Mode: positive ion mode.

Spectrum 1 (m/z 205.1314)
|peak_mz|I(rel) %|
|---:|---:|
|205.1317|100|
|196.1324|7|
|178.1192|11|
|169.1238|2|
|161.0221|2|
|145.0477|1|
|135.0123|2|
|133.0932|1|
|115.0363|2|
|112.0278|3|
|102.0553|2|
Best ion formula, uncertain: C10H18N2NaO+. This scan alone may not settle the call. Observed at 4.7 min.

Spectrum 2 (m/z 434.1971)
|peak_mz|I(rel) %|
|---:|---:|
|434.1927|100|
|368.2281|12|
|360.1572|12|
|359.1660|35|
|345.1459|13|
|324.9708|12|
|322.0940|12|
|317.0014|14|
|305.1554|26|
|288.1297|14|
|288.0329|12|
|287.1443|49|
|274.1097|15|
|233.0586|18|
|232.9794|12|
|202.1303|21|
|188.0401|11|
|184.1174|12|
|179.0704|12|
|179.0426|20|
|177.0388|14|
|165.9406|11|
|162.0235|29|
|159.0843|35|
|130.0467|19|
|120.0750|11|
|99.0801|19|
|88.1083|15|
Likely formula C18H31N3O7S ([M+H]+, ion C18H32N3O7S+). This scan alone may not settle the call. Observed at 4.5 min.
Fragment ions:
- m/z 434.1927 precursor
- m/z 360.1572 C15H26N3O5S+ loss of C3H6O2
- m/z 359.1660 C16H27N2O5S+ loss of C2H5NO2
- m/z 345.1459 C15H25N2O5S+ loss of C3H7NO2
- m/z 322.0940 C12H20NO7S+ loss of C6H12N2
- m/z 305.1554 C13H25N2O4S+ loss of C5H7NO3
- m/z 288.1297 C16H20N2OS+•
- m/z 287.1443 C13H23N2O3S+ loss of C5H9NO4
- m/z 188.0401 C10H8N2S+•
- m/z 179.0704 C10H11O3+
- m/z 177.0388 C6H9O6+
- m/z 159.0843 C8H15OS+
- m/z 99.0801 C6H11O+
Chance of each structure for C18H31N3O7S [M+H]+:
- CCCCCC(=O)CCSCC(NC(=O)CCC(N)C(=O)O)C(=O)NCC(=O)O (in silico) (0.14)
- none of these (0.86)

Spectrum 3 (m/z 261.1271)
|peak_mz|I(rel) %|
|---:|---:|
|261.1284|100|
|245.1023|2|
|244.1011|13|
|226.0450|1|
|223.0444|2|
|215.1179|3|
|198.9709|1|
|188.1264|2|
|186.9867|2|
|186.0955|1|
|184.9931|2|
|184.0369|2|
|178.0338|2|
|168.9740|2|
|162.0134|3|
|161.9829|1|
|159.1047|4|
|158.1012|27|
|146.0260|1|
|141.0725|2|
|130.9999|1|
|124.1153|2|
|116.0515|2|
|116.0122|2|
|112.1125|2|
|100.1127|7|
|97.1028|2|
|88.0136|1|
Likely formula C11H20N2O3S ([M+H]+, ion C11H21N2O3S+). Observed at 4.6 min.
Fragment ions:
- m/z 261.1284 precursor
- m/z 244.1011 C11H18NO3S+ loss of NH3
- m/z 186.0955 C9H16NOS+ loss of C2H5NO2
- m/z 158.1012 C8H16NS+ loss of C3H5NO3
- m/z 141.0725 C8H13S+ loss of C3H8N2O3
- m/z 112.1125 C7H14N+ loss of C4H7NO3S
- m/z 100.1127 C6H14N+ loss of C5H7NO3S

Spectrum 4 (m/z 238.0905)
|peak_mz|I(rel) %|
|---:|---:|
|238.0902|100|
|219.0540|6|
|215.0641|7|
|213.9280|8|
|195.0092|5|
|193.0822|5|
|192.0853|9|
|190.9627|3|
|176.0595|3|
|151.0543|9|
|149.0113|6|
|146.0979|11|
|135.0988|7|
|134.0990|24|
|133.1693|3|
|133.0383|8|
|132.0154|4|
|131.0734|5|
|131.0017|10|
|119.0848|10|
Best ion formula, uncertain: C12H16NO2S+. This scan alone may not settle the call. Observed at 4.5 min.

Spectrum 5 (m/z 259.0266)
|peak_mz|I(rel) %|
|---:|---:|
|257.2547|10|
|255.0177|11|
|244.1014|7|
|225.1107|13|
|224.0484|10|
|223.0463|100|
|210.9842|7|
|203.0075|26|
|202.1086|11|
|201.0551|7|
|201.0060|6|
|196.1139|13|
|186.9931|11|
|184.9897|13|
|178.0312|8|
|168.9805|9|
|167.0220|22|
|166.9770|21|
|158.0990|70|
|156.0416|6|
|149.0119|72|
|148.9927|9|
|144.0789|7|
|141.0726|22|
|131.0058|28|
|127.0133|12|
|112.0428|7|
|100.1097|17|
Reads as iron adduct ion (FeC9H15O5+). This scan alone may not settle the call. Observed at 4.5 min.

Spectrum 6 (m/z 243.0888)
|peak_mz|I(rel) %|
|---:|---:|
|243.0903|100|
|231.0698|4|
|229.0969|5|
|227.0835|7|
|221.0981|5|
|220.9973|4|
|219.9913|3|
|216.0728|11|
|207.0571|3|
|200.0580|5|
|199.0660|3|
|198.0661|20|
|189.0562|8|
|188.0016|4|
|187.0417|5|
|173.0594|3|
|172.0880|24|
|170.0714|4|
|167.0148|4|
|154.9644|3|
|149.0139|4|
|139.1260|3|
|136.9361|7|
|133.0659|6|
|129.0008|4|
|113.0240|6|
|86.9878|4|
Tentatively lumichrome, Cc1cc2nc3[nH]c(=O)[nH]c(=O)c3nc2cc1C (C12H10N4O2, [M+H]+). Observed at 4.4 min.

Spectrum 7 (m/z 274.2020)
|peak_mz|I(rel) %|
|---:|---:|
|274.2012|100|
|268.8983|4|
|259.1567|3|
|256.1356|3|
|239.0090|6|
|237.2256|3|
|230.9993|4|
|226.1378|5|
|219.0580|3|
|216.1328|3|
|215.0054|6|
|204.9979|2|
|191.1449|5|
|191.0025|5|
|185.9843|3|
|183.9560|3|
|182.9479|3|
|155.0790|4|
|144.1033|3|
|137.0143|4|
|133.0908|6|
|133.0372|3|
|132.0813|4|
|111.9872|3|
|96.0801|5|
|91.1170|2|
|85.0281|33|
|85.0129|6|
Best ion formula, uncertain: C14H28NO4+. Observed at 4.6 min.

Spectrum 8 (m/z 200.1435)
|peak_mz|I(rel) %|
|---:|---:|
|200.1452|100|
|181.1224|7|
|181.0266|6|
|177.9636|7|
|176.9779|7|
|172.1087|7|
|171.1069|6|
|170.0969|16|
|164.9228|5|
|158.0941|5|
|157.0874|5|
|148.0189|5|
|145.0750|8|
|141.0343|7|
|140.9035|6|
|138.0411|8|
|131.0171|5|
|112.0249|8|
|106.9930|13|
Best ion formula, uncertain: C14H18N+. Observed at 4.6 min.

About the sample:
Sample origin: Mus musculus
Instrument: maXis
Preparation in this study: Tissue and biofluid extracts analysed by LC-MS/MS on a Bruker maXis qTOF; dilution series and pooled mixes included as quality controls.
Material: fetal liver
Treatment: saline, no Streptococcus
Data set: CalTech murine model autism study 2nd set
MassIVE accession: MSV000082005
